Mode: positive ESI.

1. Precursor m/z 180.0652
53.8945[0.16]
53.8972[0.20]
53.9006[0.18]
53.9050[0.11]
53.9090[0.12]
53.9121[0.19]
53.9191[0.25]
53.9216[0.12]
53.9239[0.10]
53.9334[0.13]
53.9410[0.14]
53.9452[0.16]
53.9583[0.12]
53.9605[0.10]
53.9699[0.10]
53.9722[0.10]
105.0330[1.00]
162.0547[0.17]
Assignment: [M+H]+ of C9H9NO3; a weak lead is Hippuric acid, O=C(O)CNC(=O)c1ccccc1 or something close to it. Some main peaks are unassigned, so the spectrum may be mixed. Retention time: 7.4 min.

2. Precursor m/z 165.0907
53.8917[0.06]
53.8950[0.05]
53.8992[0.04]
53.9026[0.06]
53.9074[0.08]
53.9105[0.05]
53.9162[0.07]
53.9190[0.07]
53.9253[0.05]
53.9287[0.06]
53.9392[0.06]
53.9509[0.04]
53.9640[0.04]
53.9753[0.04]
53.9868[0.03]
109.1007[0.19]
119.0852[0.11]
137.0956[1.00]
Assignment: C10H13O2+; most likely C10H12O2 as [M+H]+. No structure assigned. Retention time: 7.5 min.
Fragment ions: 137.0956 = C9H13O+ (loss of CO); 119.0852 = C9H11+ (loss of CH2O2); 109.1007 = C8H13+ (loss of C2O2)

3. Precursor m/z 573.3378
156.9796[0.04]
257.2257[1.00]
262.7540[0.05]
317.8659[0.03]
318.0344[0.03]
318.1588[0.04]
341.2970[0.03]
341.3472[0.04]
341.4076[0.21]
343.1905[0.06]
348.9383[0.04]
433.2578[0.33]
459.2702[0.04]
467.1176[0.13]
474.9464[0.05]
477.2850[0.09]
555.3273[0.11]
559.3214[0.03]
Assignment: Candidate ion formulas, none certain: C31H50NaO8+ (score 0.33, explains 52%). Precursor loses H2O to 555.3273. Retention time: 8.5 min.

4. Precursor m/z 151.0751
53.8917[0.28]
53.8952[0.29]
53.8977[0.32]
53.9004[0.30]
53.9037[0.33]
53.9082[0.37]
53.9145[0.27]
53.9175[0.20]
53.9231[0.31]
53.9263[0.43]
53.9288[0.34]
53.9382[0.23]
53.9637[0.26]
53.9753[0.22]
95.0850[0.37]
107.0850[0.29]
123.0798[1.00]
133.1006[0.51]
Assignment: Ion formula C9H11O2+; adduct and structure open. Some main peaks are unassigned, so the spectrum may be mixed. Retention time: 8.2 min.

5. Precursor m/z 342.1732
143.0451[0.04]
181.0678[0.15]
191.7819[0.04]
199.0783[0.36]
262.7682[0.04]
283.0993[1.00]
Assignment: Candidate ion formulas, none certain: C17H28NO4S+ (score 0.39, explains 49%). Precursor loses C3H9N to 283.0993. Retention time: 8.1 min.

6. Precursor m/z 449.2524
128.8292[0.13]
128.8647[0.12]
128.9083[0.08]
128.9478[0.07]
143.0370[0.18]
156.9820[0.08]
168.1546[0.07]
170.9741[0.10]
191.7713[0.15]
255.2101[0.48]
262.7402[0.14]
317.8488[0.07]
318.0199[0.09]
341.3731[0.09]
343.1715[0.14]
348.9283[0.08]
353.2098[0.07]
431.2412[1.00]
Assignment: Tentative composition C25H37O7+. Retention time: 8.8 min.
Fragment ions: 431.2412 = C25H35O6+ (loss of H2O); 353.2098 = C23H29O3+ (loss of C2H8O4); 255.2101 = C19H27+

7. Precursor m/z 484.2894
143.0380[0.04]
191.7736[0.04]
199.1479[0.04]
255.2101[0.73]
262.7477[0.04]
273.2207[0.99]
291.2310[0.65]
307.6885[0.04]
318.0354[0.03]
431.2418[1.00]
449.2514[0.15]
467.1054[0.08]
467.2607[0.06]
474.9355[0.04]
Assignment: [M+NH4]+ of C25H38O8; a weak lead is Androsterone glucuronide, CC12CCC3C(CCC4CC(OC5OC(C(=O)O)C(O)C(O)C5O)CCC43C)C1CCC2=O or something close to it. Retention time: 8.7 min.
Fragment ions: 449.2514 = C25H37O7+ (loss of H2O + NH3); 431.2418 = C25H35O6+ (loss of 2 H2O + NH3); 291.2310 = C19H31O2+; 273.2207 = C19H29O+; 255.2101 = C19H27+; 199.1479 = C15H19+
Possible structures for C25H38O8 [M+NH4]+ (probability): 0.56 Androsterone glucuronide, CC12CCC3C(CCC4CC(OC5OC(C(=O)O)C(O)C(O)C5O)CCC43C)C1CCC2=O; 0.13 5alpha-dihydrotestosterone 17-O-(beta-glucuronate), CC12CCC(=O)CC1CCC1C2CCC2(C)C(OC3OC(C(=O)O)C(O)C(O)C3O)CCC12; 0.07 CC12CCC3C(CCC4CC(OC(=O)C5OC(O)C(O)C(O)C5O)CCC43C)C1CCC2=O; 0.24 not listed

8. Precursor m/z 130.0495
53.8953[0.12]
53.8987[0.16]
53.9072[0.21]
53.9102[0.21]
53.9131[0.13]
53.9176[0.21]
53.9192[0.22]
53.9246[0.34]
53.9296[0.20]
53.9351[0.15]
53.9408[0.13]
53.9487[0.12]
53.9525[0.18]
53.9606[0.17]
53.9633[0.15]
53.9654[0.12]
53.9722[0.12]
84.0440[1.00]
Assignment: C5H8NO3+; most likely C5H7NO3 as [M+H]+. No structure assigned. Some main peaks are unassigned, so the spectrum may be mixed. Retention time: 7.5 min.

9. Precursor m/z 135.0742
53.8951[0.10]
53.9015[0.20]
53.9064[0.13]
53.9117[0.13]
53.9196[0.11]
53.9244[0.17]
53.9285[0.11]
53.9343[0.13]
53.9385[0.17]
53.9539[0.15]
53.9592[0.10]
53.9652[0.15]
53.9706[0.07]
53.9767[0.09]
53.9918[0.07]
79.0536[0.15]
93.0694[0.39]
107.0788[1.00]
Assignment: Precursor loses CO to 107.0788. Retention time: 7.8 min.

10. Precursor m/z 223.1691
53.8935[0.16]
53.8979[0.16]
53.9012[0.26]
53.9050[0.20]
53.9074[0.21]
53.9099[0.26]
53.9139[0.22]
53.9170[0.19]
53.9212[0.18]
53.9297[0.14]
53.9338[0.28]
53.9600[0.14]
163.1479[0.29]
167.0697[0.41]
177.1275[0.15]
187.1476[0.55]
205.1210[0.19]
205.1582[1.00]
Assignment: C14H23O2+; most likely C14H22O2 as [M+H]+. No structure assigned. Some main peaks are unassigned, so the spectrum may be mixed. Retention time: 8.2 min.

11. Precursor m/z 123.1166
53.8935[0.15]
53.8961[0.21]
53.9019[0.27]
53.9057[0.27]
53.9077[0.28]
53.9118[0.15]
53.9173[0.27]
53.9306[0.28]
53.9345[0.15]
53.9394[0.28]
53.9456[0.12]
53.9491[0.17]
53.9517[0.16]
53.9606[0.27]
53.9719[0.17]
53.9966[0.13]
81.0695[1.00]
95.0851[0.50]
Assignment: Tentative composition C9H15+. Some main peaks are unassigned, so the spectrum may be mixed. Retention time: 7.6 min.

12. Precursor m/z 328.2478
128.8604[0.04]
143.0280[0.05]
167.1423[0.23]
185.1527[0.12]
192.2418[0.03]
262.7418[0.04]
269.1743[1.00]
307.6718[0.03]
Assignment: Ion formula C18H34NO4+; adduct and structure open. A better scan would help confirm this. Retention time: 8.8 min.
Fragment ions: 269.1743 = C15H25O4+ (loss of C3H9N); 185.1527 = C11H21O2+; 167.1423 = C11H19O+

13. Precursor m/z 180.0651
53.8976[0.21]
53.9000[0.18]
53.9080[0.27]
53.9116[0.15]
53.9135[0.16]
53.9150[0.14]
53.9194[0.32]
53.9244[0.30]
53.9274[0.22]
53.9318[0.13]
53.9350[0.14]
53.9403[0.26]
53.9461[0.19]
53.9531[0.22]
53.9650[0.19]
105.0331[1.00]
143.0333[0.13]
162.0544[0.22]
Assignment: [M+H]+ of C9H9NO3; a weak lead is Hippuric acid, O=C(O)CNC(=O)c1ccccc1 or something close to it. Some main peaks are unassigned, so the spectrum may be mixed. Retention time: 8.4 min.

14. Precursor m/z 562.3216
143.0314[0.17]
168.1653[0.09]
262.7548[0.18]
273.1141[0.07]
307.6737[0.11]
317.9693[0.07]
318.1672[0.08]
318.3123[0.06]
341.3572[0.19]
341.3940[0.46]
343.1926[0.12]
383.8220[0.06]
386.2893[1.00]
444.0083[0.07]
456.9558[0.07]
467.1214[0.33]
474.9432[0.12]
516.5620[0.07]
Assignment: Precursor loses C6H8O6 to 386.2893. Retention time: 7.7 min.

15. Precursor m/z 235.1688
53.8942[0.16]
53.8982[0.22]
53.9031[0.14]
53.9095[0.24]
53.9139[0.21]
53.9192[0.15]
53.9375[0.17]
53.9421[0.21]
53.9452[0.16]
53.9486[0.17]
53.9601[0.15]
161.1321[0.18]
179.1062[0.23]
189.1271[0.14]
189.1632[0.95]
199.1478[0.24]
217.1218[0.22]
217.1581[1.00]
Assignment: C15H23O2+; most likely C15H22O2 as [M+H]+. No structure assigned. Retention time: 8.1 min.
Fragment ions: 217.1581 = C15H21O+ (loss of H2O); 199.1478 = C15H19+ (loss of 2 H2O); 189.1632 = C14H21+ (loss of CH2O2); 189.1271 = C13H17O+ (loss of C2H6O); 179.1062 = C11H15O2+ (loss of C4H8); 161.1321 = C12H17+ (loss of C3H6O2)
Possible structures for C15H22O2 [M+H]+ (probability): 0.25 Valerenic acid, CC(=CC1CCC(C)C2CCC(C)=C12)C(=O)O; 0.75 not listed

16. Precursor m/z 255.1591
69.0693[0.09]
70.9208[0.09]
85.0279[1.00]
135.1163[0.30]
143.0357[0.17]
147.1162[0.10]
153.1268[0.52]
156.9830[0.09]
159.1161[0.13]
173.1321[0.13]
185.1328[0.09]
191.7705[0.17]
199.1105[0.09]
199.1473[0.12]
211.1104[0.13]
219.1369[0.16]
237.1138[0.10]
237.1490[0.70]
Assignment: C14H23O4+; most likely C14H22O4 as [M+H]+. No structure assigned. Retention time: 8.0 min.
Fragment ions: 219.1369 = C14H19O2+ (loss of 2 H2O); 173.1321 = C13H17+ (loss of CH6O4); 159.1161 = C12H15+ (loss of C2H8O4); 153.1268 = C10H17O+; 147.1162 = C11H15+; 135.1163 = C10H15+; 85.0279 = C4H5O2+; 69.0693 = C5H9+

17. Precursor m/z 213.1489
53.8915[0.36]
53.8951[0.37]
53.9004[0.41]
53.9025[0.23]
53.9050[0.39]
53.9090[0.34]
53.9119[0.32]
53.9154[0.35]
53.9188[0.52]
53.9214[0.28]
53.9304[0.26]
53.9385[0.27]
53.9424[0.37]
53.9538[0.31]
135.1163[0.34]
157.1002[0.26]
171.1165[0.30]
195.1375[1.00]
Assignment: C12H21O3+; most likely C12H20O3 as [M+H]+. No structure assigned. Some main peaks are unassigned, so the spectrum may be mixed. Retention time: 7.4 min.

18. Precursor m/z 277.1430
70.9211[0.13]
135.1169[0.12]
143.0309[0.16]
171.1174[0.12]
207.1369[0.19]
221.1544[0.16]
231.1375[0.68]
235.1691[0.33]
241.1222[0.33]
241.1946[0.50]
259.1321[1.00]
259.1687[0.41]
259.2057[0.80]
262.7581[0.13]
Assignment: Ion formula C16H21O4+; adduct and structure open. Retention time: 7.9 min.

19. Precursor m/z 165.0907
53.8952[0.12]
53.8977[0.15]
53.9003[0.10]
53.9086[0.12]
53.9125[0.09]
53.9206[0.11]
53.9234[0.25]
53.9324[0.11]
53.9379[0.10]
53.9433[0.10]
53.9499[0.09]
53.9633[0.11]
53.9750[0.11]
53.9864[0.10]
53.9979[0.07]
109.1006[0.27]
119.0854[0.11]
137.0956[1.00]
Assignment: Ion formula C10H13O2+; adduct and structure open. Some main peaks are unassigned, so the spectrum may be mixed. Retention time: 8.4 min.

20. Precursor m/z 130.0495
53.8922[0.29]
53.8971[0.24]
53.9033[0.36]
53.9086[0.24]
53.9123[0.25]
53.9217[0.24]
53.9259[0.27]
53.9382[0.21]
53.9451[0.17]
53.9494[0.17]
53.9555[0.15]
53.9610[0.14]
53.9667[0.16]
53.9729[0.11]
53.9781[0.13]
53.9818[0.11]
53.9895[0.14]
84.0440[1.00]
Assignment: Ion formula C5H8NO3+; adduct and structure open. A better scan would help confirm this. Some main peaks are unassigned, so the spectrum may be mixed. Retention time: 8.5 min.

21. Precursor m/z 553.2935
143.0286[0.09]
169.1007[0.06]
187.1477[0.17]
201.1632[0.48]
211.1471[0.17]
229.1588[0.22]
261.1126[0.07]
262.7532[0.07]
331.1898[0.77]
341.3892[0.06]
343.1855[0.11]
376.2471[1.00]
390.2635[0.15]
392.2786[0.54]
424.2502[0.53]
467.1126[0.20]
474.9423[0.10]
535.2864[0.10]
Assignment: Tentative composition C28H45N2O7S+. Retention time: 8.6 min.
Fragment ions: 424.2502 = C23H38NO4S+; 392.2786 = C23H38NO4+; 390.2635 = C23H36NO4+; 376.2471 = C22H34NO4+; 343.1855 = C16H27N2O6+; 331.1898 = C20H27O4+; 229.1588 = C16H21O+; 211.1471 = C16H19+; 201.1632 = C15H21+; 187.1477 = C14H19+; 169.1007 = C13H13+

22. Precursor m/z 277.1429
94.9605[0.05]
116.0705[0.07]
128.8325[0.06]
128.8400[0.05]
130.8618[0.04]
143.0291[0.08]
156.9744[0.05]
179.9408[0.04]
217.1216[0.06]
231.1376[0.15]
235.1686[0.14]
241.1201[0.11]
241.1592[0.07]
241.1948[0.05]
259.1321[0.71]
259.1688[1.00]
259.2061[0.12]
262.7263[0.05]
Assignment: Tentative composition C16H21O4+. Some main peaks are unassigned, so the spectrum may be mixed. Retention time: 7.4 min.

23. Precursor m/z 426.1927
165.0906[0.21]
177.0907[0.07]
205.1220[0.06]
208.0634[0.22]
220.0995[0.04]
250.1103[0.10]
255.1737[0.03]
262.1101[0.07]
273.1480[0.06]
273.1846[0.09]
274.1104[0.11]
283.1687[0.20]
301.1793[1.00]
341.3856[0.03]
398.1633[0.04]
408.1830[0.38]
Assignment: Tentative composition C21H32NO6S+. Retention time: 7.8 min.
Fragment ions: 408.1830 = C21H30NO5S+ (loss of H2O); 301.1793 = C19H25O3+; 283.1687 = C19H23O2+; 274.1104 = C12H20NO4S+; 273.1846 = C18H25O2+; 273.1480 = C17H21O3+; 262.1101 = C11H20NO4S+; 250.1103 = C10H20NO4S+; 208.0634 = C7H14NO4S+; 205.1220 = C13H17O2+; 177.0907 = C11H13O2+; 165.0906 = C10H13O2+

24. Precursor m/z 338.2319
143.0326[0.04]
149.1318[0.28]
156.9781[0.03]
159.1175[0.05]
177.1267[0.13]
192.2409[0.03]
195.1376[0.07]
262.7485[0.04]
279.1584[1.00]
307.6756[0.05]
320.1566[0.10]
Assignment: Tentative composition C19H32NO4+. A better scan would help confirm this. Retention time: 7.9 min.
Fragment ions: 279.1584 = C16H23O4+ (loss of C3H9N); 195.1376 = C12H19O2+; 177.1267 = C12H17O+; 149.1318 = C11H17+

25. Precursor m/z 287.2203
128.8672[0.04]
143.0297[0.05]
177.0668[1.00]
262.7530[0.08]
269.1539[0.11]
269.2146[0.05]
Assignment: Ion formula C16H31O4+; adduct and structure open. A better scan would help confirm this. Some main peaks are unassigned, so the spectrum may be mixed. Retention time: 8.5 min.

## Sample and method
Source: Homo sapiens
Instrument: LTQ Orbitrap
Sample metadata: time: 0 min; material: urine; method: positive ionization, DDA, LTQ Orbitrap; treatment: bilberry (Vaccinium myrtillus) supplement
Title: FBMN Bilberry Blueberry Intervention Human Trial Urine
